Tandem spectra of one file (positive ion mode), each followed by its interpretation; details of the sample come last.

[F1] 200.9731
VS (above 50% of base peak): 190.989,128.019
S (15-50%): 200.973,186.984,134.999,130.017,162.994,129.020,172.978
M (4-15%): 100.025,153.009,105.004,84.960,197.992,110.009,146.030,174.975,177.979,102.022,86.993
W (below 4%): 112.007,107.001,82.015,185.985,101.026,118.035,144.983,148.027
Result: Probably not a sample metabolite as such: calcium adduct ion, CaC8H3NO3+. A better scan would help confirm this. Retention 0.5 min.

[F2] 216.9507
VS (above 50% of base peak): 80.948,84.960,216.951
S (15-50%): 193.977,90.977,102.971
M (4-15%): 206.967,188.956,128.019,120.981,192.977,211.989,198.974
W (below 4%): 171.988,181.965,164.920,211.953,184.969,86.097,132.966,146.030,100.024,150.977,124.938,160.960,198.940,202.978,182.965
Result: Reads as inorganic or metal-containing ion. Retention 0.6 min.

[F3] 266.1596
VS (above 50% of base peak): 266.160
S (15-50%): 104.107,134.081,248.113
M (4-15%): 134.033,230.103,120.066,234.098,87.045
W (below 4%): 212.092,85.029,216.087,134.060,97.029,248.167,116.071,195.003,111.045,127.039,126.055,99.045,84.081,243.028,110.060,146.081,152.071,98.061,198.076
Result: Neutral losses: C6H10O5 to 104.107. Fragments with one fitting formula: 146.081 C6H12NO3+, 134.081 C5H12NO3+, 120.066 C4H10NO3+, 116.071 C5H10NO2+, 110.060 C6H8NO+, 104.107 C5H14NO+, 98.061 C5H8NO+, 87.045 C4H7O2+, 84.081 C5H10N+. Retention 0.6 min.

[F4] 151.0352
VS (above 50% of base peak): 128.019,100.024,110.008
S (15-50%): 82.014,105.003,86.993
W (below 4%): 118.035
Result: Probably not a sample metabolite as such: magnesium adduct ion, MgC5H7N2O2+. Retention 0.5 min.

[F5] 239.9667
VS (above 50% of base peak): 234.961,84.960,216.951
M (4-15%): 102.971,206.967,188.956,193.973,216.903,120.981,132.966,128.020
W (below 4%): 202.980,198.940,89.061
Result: Reads as inorganic or metal-containing ion. Retention 0.6 min.

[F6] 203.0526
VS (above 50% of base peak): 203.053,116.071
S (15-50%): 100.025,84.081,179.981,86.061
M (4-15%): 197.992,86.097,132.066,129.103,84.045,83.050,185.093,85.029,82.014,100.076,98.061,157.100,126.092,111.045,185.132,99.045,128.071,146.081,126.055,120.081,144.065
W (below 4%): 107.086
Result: Fragments with one fitting formula: 126.055 C6H8NO2+, 98.061 C5H8NO+, 84.045 C4H6NO+. Retention 0.6 min.

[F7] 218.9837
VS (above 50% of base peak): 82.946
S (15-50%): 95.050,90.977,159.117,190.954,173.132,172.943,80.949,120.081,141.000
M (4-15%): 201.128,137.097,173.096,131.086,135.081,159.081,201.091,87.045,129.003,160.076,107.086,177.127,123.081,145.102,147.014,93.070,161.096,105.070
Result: Reads as inorganic or metal-containing ion. A better scan would help confirm this. Retention 0.6 min.

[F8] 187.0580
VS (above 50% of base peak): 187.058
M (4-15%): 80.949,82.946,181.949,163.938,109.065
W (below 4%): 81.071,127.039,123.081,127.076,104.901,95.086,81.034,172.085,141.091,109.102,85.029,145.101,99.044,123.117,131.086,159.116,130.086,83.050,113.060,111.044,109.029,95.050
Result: Ion formula probably C6H12NaO5+. This spectrum alone may not be enough to confirm it. Retention 0.7 min.

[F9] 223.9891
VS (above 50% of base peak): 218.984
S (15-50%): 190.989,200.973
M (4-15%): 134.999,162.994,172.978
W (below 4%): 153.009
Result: Reads as metal adduct ion. Retention 0.6 min.

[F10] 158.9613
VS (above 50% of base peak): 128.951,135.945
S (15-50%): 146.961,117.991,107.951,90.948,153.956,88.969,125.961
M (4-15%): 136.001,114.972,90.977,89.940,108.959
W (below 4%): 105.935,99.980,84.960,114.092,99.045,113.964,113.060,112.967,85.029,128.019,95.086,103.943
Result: Reads as inorganic or metal-containing ion. Retention 0.5 min.

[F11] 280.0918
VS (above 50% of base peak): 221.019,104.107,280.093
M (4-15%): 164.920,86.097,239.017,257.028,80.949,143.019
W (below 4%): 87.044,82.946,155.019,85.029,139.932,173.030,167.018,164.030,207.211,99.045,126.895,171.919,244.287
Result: [M+Na]+ of C8H20NO6P, probably Glycero-3-phosphocholine, C[N+](C)(C)CCOP(=O)([O-])OCC(O)CO. Retention 0.6 min.
Candidates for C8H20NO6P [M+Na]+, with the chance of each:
- 0.83 Glycero-3-phosphocholine, C[N+](C)(C)CCOP(=O)([O-])OCC(O)CO
- 0.03 beta-glycerylphosphocholine, C[N+](C)(C)CCOP(=O)([O-])OC(CO)CO
- 0.14 something else
Assigned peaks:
- 86.097 C5H12N+ loss of C3H8NaO6P
- 104.107 C5H14NO+ choline
- 221.019 C5H11NaO6P+ loss of C3H9N
- 280.093 C8H20NNaO6P+ (precursor)

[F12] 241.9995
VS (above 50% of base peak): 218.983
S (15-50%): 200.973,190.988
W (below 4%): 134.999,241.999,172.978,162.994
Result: Reads as inorganic or metal-containing ion. Retention 0.5 min.

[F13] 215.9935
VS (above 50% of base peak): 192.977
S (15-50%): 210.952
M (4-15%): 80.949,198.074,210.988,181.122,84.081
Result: Reads as inorganic or metal-containing ion. Retention 0.6 min.

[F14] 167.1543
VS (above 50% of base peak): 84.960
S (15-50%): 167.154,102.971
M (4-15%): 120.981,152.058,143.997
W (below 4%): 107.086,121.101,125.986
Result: Ion formula probably C10H19N2+. This spectrum alone may not be enough to confirm it. Some main peaks are unassigned, so the spectrum may be mixed. Retention 0.5 min.

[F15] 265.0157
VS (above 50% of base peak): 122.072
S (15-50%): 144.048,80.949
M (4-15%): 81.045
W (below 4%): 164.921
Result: Reads as inorganic or metal-containing ion. A better scan would help confirm this. Retention 0.6 min.

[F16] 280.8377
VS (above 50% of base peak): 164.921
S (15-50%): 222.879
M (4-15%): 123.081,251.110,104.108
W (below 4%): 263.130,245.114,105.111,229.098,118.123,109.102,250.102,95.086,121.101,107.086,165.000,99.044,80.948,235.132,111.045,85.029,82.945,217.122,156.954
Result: Reads as inorganic or metal-containing ion. Retention 0.6 min.

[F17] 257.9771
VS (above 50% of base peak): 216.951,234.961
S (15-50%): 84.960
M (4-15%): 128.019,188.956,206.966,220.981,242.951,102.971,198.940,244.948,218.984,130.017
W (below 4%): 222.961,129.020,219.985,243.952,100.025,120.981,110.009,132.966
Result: Reads as inorganic or metal-containing ion. Retention 0.5 min.

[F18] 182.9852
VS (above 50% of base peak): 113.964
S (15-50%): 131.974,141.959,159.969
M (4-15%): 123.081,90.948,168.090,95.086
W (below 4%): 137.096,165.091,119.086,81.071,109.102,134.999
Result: Reads as inorganic or metal-containing ion. A better scan would help confirm this. Retention 0.5 min.

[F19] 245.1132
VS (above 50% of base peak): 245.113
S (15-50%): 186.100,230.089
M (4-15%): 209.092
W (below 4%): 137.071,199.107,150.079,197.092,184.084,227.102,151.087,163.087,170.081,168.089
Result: [M+H]+ of C10H16N2O5, probably Palythine, COC1=C(NCC(=O)O)CC(O)(CO)CC1=N. Retention 0.6 min.
Candidates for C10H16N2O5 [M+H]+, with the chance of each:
- 0.79 Palythine, COC1=C(NCC(=O)O)CC(O)(CO)CC1=N
- 0.21 something else
Assigned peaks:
- 137.071 C7H9N2O+ loss of C3H8O4
- 151.087 C8H11N2O+ loss of C2H6O4
- 197.092 C9H13N2O3+ loss of CH4O2
- 199.107 C9H15N2O3+ loss of CH2O2
- 209.092 C10H13N2O3+ loss of 2 H2O
- 227.102 C10H15N2O4+ loss of H2O
- 230.089 C9H14N2O5+•
- 245.113 C10H17N2O5+ (precursor)

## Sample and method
Source given for the study: environmental samples
MS platform: Q Exactive
Sample: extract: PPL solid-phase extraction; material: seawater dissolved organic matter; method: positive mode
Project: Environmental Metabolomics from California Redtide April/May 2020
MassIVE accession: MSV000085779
